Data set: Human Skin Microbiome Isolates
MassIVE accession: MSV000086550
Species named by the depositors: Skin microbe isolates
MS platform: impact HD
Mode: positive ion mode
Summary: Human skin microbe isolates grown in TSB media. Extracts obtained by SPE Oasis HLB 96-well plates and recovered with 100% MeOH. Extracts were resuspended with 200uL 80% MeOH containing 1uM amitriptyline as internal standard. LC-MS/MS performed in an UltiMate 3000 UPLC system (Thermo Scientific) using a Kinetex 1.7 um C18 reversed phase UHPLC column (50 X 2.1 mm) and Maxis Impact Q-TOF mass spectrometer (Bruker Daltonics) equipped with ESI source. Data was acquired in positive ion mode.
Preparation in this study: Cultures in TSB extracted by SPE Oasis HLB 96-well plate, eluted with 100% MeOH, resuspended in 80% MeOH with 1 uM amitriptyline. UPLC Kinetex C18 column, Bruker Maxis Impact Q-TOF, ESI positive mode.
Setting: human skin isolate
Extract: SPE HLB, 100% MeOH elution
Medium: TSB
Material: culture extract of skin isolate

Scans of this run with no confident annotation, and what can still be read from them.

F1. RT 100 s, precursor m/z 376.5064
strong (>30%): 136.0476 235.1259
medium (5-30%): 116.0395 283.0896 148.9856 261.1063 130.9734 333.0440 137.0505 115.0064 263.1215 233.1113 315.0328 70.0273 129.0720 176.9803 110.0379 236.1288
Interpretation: Likely inorganic or metal-containing ion. A better scan would help confirm this.

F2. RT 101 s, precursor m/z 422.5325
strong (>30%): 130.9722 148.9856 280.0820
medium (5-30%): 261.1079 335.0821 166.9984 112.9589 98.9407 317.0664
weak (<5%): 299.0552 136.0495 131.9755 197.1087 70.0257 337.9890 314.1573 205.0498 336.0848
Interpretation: Likely inorganic or metal-containing ion. A better scan would help confirm this.

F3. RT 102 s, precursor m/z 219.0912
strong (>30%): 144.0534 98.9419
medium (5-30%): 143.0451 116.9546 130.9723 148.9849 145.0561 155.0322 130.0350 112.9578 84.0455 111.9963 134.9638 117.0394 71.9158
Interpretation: Likely inorganic or metal-containing ion. A better scan would help confirm this.

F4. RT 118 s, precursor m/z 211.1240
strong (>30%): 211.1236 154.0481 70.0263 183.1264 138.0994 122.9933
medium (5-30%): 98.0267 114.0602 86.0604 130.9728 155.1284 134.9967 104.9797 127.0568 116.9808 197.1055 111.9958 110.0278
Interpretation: No confident match or formula.

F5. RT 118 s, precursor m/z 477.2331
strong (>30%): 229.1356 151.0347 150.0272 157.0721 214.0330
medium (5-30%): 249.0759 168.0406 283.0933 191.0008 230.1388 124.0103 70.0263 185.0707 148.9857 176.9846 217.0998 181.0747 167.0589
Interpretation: Fragments with one fitting formula: 168.0406 C6H6N3O3+.

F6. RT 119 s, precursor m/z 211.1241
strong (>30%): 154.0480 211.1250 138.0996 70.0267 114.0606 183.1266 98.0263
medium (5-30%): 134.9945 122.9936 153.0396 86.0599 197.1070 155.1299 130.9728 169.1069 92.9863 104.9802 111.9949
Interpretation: Unassigned.

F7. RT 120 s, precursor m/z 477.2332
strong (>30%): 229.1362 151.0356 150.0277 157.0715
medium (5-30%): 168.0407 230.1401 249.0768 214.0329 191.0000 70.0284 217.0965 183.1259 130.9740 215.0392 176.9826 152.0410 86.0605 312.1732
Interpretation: Fragments with one fitting formula: 168.0407 C6H6N3O3+, 86.0605 C4H8NO+, 70.0284 C3H4NO+.

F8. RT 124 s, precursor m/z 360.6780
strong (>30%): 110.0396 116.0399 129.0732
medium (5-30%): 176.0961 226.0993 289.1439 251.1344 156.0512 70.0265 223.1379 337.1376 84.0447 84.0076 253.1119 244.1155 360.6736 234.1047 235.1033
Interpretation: Fragments with one fitting formula: 84.0447 C4H6NO+, 84.0076 C3H2NO2+.

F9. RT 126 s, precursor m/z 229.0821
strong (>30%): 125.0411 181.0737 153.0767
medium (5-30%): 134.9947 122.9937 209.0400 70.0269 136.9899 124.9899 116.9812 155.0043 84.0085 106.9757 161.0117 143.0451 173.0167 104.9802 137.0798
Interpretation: Fragments with one fitting formula: 153.0767 C6H9N4O+, 143.0451 C5H7N2O3+, 84.0085 C3H2NO2+.

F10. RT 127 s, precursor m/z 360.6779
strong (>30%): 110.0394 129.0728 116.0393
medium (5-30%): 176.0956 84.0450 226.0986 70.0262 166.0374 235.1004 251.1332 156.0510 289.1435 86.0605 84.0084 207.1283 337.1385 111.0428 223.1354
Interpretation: Fragments with one fitting formula: 86.0605 C4H8NO+, 84.0084 C3H2NO2+.

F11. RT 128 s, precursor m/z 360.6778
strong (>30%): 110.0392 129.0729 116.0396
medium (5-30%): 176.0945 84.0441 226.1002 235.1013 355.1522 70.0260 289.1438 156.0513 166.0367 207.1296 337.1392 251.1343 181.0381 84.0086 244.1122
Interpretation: Fragments with one fitting formula: 84.0441 C4H6NO+.

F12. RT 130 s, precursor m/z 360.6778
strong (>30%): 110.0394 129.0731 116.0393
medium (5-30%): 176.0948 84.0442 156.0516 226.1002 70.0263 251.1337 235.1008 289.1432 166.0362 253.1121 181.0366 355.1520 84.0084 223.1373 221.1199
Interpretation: Fragments with one fitting formula: 84.0442 C4H6NO+, 84.0084 C3H2NO2+.

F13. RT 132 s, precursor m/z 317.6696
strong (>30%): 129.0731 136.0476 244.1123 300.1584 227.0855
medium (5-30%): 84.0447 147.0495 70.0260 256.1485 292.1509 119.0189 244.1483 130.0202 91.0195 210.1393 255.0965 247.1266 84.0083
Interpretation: Fragments with one fitting formula: 84.0447 C4H6NO+, 84.0083 C3H2NO2+.

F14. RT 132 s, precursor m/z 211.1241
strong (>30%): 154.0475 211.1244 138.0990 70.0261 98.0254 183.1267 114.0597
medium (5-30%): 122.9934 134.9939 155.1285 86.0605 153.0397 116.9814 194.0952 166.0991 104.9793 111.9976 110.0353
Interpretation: Unassigned.

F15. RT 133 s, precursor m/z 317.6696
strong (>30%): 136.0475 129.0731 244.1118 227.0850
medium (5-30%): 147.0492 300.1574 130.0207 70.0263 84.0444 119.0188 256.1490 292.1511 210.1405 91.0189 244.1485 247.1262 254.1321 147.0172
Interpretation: Fragments with one fitting formula: 84.0444 C4H6NO+.

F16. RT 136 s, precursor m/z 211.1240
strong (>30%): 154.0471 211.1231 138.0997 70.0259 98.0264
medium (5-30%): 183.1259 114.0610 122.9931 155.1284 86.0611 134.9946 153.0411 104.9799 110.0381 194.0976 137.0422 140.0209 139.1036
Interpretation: Precursor loses NH3 to 194.0976.

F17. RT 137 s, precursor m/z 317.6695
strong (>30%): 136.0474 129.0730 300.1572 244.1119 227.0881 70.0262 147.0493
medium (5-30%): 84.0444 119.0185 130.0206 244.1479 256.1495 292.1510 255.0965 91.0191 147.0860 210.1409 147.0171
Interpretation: Fragments with one fitting formula: 84.0444 C4H6NO+.

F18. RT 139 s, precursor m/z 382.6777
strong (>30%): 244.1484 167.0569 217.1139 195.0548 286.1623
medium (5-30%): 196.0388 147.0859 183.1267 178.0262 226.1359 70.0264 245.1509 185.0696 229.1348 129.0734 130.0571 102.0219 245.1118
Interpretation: No confident match or formula.

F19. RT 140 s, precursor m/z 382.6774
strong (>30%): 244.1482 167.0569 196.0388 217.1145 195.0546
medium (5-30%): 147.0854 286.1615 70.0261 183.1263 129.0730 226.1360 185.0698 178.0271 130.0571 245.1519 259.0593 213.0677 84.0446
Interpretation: Fragments with one fitting formula: 84.0446 C4H6NO+.

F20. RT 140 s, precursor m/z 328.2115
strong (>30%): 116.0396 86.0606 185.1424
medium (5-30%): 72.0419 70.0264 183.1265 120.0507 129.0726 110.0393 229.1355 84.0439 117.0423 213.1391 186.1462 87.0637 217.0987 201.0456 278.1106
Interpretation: Fragments with one fitting formula: 86.0606 C4H8NO+, 84.0439 C4H6NO+.

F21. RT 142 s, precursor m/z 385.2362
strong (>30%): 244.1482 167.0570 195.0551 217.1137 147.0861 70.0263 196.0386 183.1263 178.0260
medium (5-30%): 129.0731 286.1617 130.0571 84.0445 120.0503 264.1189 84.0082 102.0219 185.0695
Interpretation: Fragments with one fitting formula: 84.0445 C4H6NO+, 84.0082 C3H2NO2+.

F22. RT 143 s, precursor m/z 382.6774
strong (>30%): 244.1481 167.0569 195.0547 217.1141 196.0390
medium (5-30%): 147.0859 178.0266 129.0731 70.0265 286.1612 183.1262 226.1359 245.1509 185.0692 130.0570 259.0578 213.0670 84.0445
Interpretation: Fragments with one fitting formula: 84.0445 C4H6NO+.

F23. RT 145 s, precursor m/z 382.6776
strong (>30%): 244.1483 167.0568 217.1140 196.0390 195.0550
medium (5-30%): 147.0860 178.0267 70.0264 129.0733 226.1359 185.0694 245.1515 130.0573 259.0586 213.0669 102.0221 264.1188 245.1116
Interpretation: No annotation.

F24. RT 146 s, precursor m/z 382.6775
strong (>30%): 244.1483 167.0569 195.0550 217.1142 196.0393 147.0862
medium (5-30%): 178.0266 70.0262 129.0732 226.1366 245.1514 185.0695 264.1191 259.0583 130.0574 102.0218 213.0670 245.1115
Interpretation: No confident match or formula.

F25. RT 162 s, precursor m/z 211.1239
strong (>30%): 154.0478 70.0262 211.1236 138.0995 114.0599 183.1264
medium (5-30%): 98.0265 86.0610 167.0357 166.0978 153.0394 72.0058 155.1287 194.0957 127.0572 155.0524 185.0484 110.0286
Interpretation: No annotation.
